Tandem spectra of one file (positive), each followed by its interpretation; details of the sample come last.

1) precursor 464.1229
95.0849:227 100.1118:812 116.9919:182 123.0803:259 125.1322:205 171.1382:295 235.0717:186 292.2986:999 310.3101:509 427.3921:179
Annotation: By mass alone: 125.1322 C9H17+, 123.0803 C8H11O+, 100.1118 C6H14N+, 95.0849 C7H11+. Formula: undetermined. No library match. RT 24.4 min.

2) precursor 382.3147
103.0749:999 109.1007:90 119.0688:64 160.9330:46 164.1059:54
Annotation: By mass alone: 109.1007 C8H13+, 103.0749 C5H11O2+. Formula: undetermined. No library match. RT 24.6 min.

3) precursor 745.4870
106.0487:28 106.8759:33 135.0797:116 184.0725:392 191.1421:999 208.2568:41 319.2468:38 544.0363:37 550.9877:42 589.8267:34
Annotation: Candidate ion formulas, none certain: C42H70N2O7P+ 0.09. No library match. RT 25.4 min.

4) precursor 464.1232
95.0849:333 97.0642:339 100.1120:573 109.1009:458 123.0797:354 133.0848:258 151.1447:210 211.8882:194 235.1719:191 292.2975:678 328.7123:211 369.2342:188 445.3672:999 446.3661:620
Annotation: By mass alone: 109.1009 C8H13+, 100.1120 C6H14N+, 95.0849 C7H11+. Formula: undetermined. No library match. RT 25.5 min.

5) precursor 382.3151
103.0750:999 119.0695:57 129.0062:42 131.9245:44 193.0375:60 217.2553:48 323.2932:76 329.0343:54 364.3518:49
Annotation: By mass alone: 119.0695 C5H11O3+, 103.0750 C5H11O2+. Formula: undetermined. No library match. RT 25.6 min.

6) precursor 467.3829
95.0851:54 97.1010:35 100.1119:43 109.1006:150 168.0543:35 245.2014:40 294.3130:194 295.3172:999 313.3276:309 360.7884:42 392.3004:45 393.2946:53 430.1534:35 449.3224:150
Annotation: By mass alone: 109.1006 C8H13+, 95.0851 C7H11+. Formula: undetermined. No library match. RT 25.7 min.

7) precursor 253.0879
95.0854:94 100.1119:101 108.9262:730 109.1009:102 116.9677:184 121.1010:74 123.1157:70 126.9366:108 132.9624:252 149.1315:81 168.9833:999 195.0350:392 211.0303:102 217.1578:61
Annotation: By mass alone: 149.1315 C11H17+, 123.1157 C9H15+, 121.1010 C9H13+, 109.1009 C8H13+, 95.0854 C7H11+. Formula: undetermined. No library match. RT 25.9 min.

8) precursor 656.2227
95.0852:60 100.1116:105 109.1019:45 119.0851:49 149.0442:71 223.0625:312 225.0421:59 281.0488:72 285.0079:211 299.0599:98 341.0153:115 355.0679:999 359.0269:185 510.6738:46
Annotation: Likely siloxane background ion. Estimated probability 0.95. RT 26.3 min.

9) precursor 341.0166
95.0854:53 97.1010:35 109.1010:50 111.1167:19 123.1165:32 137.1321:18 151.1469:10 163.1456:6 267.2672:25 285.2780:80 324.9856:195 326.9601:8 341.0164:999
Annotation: By mass alone: 123.1165 C9H15+, 111.1167 C8H15+, 109.1010 C8H13+, 97.1010 C7H13+, 95.0854 C7H11+. Formula: undetermined. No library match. RT 26.6 min.

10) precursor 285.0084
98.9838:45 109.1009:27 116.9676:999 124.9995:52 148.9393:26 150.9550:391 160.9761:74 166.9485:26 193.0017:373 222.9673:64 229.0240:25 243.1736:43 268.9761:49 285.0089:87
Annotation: Likely inorganic or metal-containing ion. Estimated probability 0.80. RT 26.6 min.

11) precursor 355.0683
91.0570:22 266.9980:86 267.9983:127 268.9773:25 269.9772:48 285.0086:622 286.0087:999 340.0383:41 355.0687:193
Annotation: Likely siloxane background ion. A better scan would help confirm this. Estimated probability 0.93. RT 26.9 min.

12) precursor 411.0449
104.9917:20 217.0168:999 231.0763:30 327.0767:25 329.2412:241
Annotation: Likely inorganic or metal-containing ion. A better scan would help confirm this. Estimated probability 0.78. RT 27.4 min.

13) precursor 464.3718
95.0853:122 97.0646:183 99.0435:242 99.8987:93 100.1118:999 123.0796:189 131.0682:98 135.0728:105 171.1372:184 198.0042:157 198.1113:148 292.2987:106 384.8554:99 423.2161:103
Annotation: Tentative composition C28H50NO4+. A better scan would help confirm this. Estimated probability 0.74. RT 27.7 min.

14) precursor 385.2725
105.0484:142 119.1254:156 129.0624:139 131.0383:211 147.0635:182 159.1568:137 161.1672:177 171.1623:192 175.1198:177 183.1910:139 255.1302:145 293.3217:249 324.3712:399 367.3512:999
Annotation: The ion is C25H37O3+. A better scan would help confirm this. Much of the strong signal is not assigned to this ion. RT 27.7 min.

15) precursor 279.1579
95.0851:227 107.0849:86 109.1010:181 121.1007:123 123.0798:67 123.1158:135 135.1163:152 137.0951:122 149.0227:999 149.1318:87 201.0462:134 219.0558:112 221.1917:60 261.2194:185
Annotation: Ion C16H23O4+, likely [M+H]+ of C16H22O4; structure open. Estimated probability 0.95. RT 27.8 min.
Structure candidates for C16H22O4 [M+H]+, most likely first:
20% Dibutyl phthalate, CCCCOC(=O)c1ccccc1C(=O)OCCCC
11% Diisobutyl phthalate, CC(C)COC(=O)c1ccccc1C(=O)OCC(C)C
6% MEHP, CCCCC(CC)COC(=O)c1ccccc1C(=O)O
4% Octyl hydrogen phthalate, CCCCCCCCOC(=O)c1ccccc1C(=O)O
59% not listed

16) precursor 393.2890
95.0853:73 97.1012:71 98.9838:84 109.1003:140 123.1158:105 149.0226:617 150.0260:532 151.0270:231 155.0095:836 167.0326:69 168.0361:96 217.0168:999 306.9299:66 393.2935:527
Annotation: By mass alone: 123.1158 C9H15+, 109.1003 C8H13+, 97.1012 C7H13+, 95.0853 C7H11+. Formula: undetermined. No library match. RT 27.8 min.

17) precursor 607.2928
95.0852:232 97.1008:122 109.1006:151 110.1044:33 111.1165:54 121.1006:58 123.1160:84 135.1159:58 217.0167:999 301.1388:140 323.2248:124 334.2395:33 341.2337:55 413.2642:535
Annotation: By mass alone: 135.1159 C10H15+, 123.1160 C9H15+, 109.1006 C8H13+, 97.1008 C7H13+, 95.0852 C7H11+. Formula: undetermined. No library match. RT 28.1 min.

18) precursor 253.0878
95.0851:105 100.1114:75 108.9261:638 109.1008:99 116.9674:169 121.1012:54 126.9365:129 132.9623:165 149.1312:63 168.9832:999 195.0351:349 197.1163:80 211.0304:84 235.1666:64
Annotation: By mass alone: 149.1312 C11H17+, 121.1012 C9H13+, 109.1008 C8H13+, 95.0851 C7H11+. Formula: undetermined. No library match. RT 28.2 min.

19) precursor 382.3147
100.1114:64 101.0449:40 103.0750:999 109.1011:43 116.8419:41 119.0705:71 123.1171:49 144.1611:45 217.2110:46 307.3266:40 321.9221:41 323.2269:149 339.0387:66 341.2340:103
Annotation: By mass alone: 119.0705 C5H11O3+, 103.0750 C5H11O2+, 100.1114 C6H14N+. Formula: undetermined. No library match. RT 28.3 min.

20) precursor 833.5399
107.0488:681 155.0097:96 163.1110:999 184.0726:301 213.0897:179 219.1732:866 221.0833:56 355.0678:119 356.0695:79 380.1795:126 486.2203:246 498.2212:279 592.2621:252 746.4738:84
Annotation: By mass alone: 163.1110 C11H15O+, 107.0488 C7H7O+. Formula: undetermined. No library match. RT 28.9 min.

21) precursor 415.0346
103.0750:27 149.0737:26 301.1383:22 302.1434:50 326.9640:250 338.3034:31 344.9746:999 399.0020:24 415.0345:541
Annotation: Likely inorganic or metal-containing ion. Estimated probability 0.80. RT 29.2 min.

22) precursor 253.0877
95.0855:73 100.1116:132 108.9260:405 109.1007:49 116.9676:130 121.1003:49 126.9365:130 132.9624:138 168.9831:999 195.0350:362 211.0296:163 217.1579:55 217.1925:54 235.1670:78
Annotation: By mass alone: 95.0855 C7H11+. Formula: undetermined. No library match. RT 29.4 min.

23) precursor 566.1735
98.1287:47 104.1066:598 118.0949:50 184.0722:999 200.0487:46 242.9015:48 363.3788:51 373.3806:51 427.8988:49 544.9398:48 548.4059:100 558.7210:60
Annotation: By mass alone: 104.1066 C5H14NO+. Possible markers: 104.1066 (choline). Candidate ion formulas, none certain: C28H28N3O10+ 0.08. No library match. RT 29.4 min.

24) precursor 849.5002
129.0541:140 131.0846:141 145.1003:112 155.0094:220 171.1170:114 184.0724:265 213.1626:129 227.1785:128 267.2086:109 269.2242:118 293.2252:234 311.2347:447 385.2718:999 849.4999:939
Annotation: By mass alone: 145.1003 C11H13+, 131.0846 C10H11+, 129.0541 C6H9O3+. Formula: undetermined. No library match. RT 29.4 min.

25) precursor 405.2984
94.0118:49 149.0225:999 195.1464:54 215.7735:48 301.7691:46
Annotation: Candidate ion formulas, none certain: C25H41O4+ 0.52. If right, neutral C25H40O4, [M+H]+. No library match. RT 29.5 min.

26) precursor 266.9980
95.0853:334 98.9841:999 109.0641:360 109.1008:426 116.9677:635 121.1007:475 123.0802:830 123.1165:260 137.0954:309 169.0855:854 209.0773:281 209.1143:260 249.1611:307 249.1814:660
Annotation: Formula: undetermined. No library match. RT 29.9 min.

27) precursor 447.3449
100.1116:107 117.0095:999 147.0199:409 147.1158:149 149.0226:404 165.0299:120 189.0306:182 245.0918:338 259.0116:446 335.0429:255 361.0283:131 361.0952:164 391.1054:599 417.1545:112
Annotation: Tentative composition C28H47O4+. Another ion of the same compound would help confirm this. RT 29.9 min.

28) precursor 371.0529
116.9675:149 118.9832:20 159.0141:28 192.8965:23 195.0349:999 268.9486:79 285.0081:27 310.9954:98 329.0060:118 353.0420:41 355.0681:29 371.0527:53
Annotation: Likely metal adduct ion. A better scan would help confirm this. Estimated probability 0.76. RT 30.1 min.

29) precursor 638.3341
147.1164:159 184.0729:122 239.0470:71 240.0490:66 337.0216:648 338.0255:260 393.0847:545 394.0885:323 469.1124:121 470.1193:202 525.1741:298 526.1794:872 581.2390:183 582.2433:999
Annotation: Tentative composition C33H54NO7P2+. Another ion of the same compound would help confirm this. Much of the strong signal is not assigned to this ion. RT 30.3 min.

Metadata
Source: Mus musculus
Instrument: LTQ Orbitrap Velos Pro
Material: lung
Method: lipidomics LC-MS/MS positive mode, LTQ Orbitrap Velos Pro
Time: 7 days
Study: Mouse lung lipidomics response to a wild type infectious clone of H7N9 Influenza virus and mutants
Keywords: omics, lipidomics, H7N9
